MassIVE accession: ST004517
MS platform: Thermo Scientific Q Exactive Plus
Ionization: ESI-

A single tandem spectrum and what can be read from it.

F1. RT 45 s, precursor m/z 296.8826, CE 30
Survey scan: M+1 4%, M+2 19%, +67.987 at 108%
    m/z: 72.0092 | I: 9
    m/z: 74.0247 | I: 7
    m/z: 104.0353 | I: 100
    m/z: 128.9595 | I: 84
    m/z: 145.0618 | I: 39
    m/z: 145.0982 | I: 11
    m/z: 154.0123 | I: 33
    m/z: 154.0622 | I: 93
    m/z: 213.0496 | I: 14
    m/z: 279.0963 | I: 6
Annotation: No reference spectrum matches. No formula scored well.
